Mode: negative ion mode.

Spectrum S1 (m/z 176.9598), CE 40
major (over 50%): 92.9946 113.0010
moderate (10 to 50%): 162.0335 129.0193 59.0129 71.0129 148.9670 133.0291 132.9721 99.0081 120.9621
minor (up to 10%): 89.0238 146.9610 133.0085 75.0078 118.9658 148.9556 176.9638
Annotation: Unknown. The spectrum may be mixed. Observed at 244 s.

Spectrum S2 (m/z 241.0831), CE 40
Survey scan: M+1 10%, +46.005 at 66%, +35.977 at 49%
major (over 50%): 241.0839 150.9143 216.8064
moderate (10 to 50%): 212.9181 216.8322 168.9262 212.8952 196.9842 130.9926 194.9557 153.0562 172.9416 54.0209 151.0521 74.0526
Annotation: Likely inorganic or metal-containing ion. A better scan would help confirm this. Observed at 244 s.

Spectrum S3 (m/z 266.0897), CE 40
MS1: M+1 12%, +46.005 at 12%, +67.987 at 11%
major (over 50%): 150.0412 266.0897
moderate (10 to 50%): 219.8451 133.0150 176.0596
minor (up to 10%): 108.0201 193.1285
Annotation: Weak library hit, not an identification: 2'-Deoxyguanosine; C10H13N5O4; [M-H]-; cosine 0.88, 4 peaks. Observed at 244 s.

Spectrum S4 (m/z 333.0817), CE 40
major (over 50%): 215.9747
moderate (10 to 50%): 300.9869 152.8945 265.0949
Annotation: Ion formula probably C13H17O10-. Another ion of the same compound would help confirm this. Some main peaks are unassigned, so the spectrum may be mixed. The spectrum may be mixed. Observed at 244 s.

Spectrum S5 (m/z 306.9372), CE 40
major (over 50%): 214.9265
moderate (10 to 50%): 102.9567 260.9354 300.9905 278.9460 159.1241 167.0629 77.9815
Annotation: Likely inorganic or metal-containing ion. The spectrum may be mixed. Observed at 244 s.

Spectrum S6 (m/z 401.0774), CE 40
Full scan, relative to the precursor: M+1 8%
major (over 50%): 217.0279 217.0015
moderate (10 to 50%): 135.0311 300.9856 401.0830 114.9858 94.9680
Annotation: Candidate ion formulas, none certain: C14H17N4O8S- 0.43. Observed at 245 s.

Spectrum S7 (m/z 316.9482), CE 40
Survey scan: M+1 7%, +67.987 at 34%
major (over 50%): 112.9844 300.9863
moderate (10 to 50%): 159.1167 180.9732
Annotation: Likely inorganic or metal-containing ion. A better scan would help confirm this. Observed at 245 s.

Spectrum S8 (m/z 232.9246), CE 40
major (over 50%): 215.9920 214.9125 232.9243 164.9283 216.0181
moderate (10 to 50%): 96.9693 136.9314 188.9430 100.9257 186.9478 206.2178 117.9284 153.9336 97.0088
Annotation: Likely inorganic or metal-containing ion. The spectrum may be mixed. Observed at 245 s.

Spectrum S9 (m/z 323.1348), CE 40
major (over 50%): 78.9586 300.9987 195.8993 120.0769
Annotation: Ion formula probably C13H23O9-. Another ion of the same compound would help confirm this. Some main peaks are unassigned, so the spectrum may be mixed. The spectrum may be mixed. Observed at 245 s.

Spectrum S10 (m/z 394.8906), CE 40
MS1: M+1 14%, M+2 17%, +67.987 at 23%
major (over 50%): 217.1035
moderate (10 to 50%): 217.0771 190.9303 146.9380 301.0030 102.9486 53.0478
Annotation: Likely inorganic or metal-containing ion. A better scan would help confirm this. Observed at 246 s.

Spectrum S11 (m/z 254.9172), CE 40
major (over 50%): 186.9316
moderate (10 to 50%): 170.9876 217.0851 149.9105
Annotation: Likely inorganic or metal-containing ion. A better scan would help confirm this. The spectrum may be mixed. Observed at 246 s.

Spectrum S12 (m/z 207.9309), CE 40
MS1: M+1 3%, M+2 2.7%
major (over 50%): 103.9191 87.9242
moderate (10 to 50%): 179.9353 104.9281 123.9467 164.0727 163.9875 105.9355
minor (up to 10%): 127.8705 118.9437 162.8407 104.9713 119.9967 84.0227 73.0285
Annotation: Likely inorganic or metal-containing ion. Observed at 246 s.

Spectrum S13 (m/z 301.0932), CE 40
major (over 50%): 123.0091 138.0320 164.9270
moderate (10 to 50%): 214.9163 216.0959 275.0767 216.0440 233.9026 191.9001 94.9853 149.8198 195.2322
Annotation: Ion formula probably C13H17O8-. A better scan would help confirm this. Some main peaks are unassigned, so the spectrum may be mixed. The spectrum may be mixed. Observed at 246 s.

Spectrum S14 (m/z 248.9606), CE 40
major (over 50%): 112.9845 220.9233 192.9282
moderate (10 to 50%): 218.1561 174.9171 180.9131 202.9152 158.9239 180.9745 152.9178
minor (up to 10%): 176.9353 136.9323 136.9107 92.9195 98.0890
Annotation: Likely inorganic or metal-containing ion. The spectrum may be mixed. Observed at 247 s.

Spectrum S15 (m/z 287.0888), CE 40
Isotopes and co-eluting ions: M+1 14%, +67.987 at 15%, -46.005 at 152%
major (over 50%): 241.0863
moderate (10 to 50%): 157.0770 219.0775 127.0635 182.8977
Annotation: Ion formula C11H15N2O7-; adduct and structure open. A better scan would help confirm this. Observed at 247 s.

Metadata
Species: Triticum aestivum
MS platform: Thermo Q Exactive HF-X Orbitrap
This injection: material: grain; extract: 80% methanol; method: negative polarity, C18; strain: Zhoumai 22; sample source: wheat grains; chromatography: Reversed phase; Thermo Hypersil GOLD C18 (100 x 2.1mm, 1.9um)
Project: Comparative untargeted metabolomics analysis the wheat grains in cultivars zhengmai 7698 and zhoumai 22
Accession: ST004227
